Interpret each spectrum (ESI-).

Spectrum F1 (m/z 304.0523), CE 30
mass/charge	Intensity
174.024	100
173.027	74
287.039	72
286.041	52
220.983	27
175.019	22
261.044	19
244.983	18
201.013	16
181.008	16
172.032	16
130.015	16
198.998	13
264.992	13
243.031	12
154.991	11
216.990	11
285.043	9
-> Precursor loses H2O to 286.041, HNCO to 261.044. RT = 10.8 min

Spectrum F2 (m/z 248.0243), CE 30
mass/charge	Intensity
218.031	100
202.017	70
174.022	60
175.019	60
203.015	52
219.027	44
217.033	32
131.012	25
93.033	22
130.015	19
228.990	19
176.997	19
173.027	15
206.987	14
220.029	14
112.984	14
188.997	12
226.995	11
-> Precursor loses CH2O2 to 202.017, C2H2O3 to 174.022. RT = 10.3 min

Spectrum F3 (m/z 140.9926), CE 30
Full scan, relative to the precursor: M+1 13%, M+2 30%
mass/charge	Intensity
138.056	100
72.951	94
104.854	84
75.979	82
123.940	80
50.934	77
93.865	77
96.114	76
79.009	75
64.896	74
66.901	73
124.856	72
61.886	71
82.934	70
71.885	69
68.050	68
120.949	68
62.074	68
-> Likely inorganic or metal-containing ion. RT = 10.5 min

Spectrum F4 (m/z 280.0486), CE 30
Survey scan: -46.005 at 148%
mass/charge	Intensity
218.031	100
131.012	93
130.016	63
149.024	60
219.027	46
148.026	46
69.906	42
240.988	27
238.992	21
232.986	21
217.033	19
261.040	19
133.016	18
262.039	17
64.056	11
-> Candidate ion formulas, none certain: C11H11N3O4P- 0.14. RT = 13.9 min

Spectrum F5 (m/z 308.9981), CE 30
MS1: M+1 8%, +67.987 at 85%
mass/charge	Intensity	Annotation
204.988	100
224.994	38	C6H3F5NaO2- (CH2F2O2 lost)
288.988	37	C7H4F6NaO4- (HF lost)
268.982	32
308.994	28	C7H5F7NaO4- (precursor)
248.996	25
242.984	23	C6H2F6NaO2- (CH3FO2 lost)
228.990	18
240.988	18	C6H3F5NaO3- (CH2F2O lost)
267.988	12
131.012	9	C3H5FNaO3- (C4F6O lost)
220.983	9
217.994	7
130.015	7
186.982	7	C2HF6O3- (C5H4FNaO lost)
85.975	6
-> Best ion formula, uncertain: C7H5F7NaO4-. Another ion of the same compound would help confirm this. RT = 12.8 min

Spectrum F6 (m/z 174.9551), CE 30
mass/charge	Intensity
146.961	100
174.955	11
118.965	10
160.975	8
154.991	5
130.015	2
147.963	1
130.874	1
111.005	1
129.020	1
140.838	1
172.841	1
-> Likely calcium adduct ion: CaC3H3O6-. This scan alone may not settle the call. RT = 14.0 min

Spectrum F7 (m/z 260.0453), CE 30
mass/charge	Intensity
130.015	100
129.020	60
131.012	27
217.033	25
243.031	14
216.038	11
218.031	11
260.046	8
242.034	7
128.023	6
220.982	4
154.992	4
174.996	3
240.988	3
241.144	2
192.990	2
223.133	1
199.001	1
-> No annotation. RT = 11.1 min

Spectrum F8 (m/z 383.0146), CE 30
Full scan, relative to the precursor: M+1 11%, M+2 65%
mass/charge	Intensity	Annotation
238.993	100
259.000	88	C11H3F4O3- (C4H3F3O lost)
279.006	50
298.992	33
256.983	29	C9F7O- (C6H6O3 lost)
231.005	28	C10H3F4O2- (C5H3F3O2 lost)
342.985	27
78.957	26
322.991	24	C13H2F7O2- (C2H4O2 lost)
302.984	24
210.999	23
282.996	21
219.024	20
294.982	19
174.005	14
62.083	14
-> Best ion formula, uncertain: C15H6F7O4-. RT = 12.0 min

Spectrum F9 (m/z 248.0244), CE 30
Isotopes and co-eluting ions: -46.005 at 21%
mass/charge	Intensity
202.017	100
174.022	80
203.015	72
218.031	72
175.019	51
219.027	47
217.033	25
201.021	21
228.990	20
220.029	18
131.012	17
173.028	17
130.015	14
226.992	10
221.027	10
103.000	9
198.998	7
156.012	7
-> Precursor loses CH2O2 to 202.017, C2H2O3 to 174.022. RT = 14.1 min

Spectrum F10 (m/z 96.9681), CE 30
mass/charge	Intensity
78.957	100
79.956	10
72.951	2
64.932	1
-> Likely inorganic or metal-containing ion. RT = 10.7 min

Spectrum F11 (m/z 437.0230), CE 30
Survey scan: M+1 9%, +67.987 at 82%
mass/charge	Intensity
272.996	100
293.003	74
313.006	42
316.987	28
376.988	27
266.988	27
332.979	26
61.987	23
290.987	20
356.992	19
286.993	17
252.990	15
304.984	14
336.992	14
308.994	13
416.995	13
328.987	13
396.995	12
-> Candidate ion formulas, none certain: C16H13N4O7S2- 0.10. RT = 13.3 min

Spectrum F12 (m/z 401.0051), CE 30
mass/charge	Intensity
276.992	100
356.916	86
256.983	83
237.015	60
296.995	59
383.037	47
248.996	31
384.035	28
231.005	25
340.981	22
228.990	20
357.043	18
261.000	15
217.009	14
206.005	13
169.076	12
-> Precursor loses C2H4O2 to 340.981. RT = 11.9 min

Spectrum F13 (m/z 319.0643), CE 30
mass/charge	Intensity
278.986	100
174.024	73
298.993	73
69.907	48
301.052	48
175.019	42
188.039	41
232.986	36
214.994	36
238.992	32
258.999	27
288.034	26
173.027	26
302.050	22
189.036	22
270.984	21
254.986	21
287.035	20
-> Precursor loses H2O to 301.052, CH4O to 287.035. RT = 13.6 min

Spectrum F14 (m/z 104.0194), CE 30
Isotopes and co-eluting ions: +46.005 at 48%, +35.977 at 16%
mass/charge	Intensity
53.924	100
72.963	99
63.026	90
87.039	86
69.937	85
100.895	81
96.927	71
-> Likely inorganic or metal-containing ion. RT = 15.1 min

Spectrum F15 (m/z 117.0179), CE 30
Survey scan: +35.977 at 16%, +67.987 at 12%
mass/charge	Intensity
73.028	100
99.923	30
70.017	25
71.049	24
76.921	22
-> Precursor loses CO2 to 73.028. RT = 10.4 min

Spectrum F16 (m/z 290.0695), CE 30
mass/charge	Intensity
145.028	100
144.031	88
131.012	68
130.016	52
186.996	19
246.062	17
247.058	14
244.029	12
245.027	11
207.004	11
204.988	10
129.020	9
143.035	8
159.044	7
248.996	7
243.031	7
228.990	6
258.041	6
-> Candidate ion formulas, none certain: C14H13ClN3O2- 0.73. The first would be C14H14ClN3O2 as [M-H]-. Assuming C14H13ClN3O2-: fragments: 258.041 C13H9ClN3O-, 243.031 C13H8ClN2O-, 159.044 C10H7O2-, 145.028 C9H5O2-, 144.031 C5H7ClN3-, 130.016 C4H5ClN3-. RT = 15.5 min

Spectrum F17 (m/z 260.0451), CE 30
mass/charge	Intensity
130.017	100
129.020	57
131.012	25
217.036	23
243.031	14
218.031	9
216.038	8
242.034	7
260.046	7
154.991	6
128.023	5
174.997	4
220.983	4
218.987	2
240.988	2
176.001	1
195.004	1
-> Unassigned. RT = 10.1 min

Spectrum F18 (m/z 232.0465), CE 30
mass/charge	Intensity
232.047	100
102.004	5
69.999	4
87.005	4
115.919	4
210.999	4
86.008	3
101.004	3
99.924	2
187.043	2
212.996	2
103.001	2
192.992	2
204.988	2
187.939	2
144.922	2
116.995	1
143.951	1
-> Not annotated. RT = 12.7 min

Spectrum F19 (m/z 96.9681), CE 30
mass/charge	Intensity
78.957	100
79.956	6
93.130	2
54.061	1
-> Likely inorganic or metal-containing ion. RT = 10.2 min

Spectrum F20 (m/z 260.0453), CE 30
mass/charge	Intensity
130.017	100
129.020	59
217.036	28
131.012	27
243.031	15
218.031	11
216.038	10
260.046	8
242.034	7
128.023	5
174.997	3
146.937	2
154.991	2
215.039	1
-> Unknown. RT = 16.5 min

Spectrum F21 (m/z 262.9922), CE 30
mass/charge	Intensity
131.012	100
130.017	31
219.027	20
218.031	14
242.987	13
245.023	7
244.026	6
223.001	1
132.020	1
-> Best ion formula, uncertain: C6H3F7NaO2-. Another ion of the same compound would help confirm this. RT = 11.2 min

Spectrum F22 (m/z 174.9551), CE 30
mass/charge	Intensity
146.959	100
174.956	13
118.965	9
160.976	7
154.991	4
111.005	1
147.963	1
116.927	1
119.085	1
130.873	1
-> Likely calcium adduct ion: CaC3H3O6-. This scan alone may not settle the call. RT = 12.7 min

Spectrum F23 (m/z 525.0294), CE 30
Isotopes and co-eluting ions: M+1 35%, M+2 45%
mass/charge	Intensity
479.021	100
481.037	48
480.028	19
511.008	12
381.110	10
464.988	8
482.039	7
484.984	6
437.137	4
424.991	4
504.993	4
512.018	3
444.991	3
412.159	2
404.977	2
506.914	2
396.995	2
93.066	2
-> Precursor loses CO2 to 481.037, CH2O2 to 479.021. RT = 15.2 min

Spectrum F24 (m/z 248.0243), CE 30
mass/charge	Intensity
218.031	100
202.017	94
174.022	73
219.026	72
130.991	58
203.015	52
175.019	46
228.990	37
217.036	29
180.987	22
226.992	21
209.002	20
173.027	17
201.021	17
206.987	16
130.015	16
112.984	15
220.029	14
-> Precursor loses CH2O2 to 202.017, C2H2O3 to 174.022. RT = 11.2 min

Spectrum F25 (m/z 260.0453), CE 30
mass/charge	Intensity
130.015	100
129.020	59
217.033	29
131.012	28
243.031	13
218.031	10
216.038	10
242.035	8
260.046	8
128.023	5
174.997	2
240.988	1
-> Unassigned. RT = 13.5 min

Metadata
Organism: Homo sapiens
MS platform: Agilent 6545 QTOF
Preparation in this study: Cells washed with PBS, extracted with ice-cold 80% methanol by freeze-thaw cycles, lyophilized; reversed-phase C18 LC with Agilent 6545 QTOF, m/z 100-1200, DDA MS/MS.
Sample metadata: material: breast cancer cells; genotype: control (empty vector); extract: 80% methanol; strain: MDA-MB-231; chromatography: Reversed phase; Agilent InfityLab Poroshell 120 SB-C18 (100 x 2.1mm, 2.7um)
Dataset: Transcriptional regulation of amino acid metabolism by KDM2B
